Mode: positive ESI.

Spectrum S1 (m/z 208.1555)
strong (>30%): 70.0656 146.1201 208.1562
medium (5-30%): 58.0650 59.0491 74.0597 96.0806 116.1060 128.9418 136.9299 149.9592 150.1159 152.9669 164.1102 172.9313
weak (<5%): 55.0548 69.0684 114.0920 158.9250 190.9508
Composition C9H22NO4+; not identified further. A better scan would help confirm this. Retention 2.5 min.

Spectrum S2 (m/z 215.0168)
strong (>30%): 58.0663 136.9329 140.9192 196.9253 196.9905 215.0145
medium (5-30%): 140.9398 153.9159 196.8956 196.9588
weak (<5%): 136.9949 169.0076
Reads as inorganic or metal-containing ion. Retention 2.6 min.

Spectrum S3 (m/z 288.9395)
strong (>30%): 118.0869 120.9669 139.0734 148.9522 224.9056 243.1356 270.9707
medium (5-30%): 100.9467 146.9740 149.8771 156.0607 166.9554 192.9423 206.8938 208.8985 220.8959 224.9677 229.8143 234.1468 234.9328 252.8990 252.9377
Reads as inorganic or metal-containing ion. Retention 2.5 min.

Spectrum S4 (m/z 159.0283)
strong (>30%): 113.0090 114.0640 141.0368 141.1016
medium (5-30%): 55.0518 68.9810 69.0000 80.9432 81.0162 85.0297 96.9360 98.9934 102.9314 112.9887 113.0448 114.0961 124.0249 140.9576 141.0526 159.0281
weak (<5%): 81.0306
Best ion formula, uncertain: C5H4N4NaO+. This ion alone may not settle the call. Some main peaks are unassigned, so the spectrum may be mixed. Retention 2.5 min.

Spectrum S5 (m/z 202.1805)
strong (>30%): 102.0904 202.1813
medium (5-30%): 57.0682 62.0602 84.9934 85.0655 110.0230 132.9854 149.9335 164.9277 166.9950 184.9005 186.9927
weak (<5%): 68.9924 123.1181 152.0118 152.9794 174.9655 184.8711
Best ion formula, uncertain: C11H24NO2+. Retention 2.4 min.

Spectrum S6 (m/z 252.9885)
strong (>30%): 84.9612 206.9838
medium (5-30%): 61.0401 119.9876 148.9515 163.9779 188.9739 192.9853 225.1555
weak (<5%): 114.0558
Reads as inorganic or metal-containing ion. Retention 2.4 min.

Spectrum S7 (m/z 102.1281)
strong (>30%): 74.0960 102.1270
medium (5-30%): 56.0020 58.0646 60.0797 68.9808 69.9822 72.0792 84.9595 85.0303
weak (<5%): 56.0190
Composition C6H16N+; not identified further. A better scan would help confirm this. Retention 2.4 min.

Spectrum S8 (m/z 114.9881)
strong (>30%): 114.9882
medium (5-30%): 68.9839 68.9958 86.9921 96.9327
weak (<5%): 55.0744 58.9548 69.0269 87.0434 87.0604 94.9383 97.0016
Reads as inorganic or metal-containing ion. A better scan would help confirm this. Retention 2.4 min.

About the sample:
Species: Mus musculus
Mass spectrometer: 6545 Q-TOF LC/MS
Extract: chloroform-methanol-water (1:3:1)
Material: bronchoalveolar lavage fluid
Treatment: ARDS, LPS
Health: ARDS
Latitude and longitude as deposited: 40.00 N, 83.02 W
Project: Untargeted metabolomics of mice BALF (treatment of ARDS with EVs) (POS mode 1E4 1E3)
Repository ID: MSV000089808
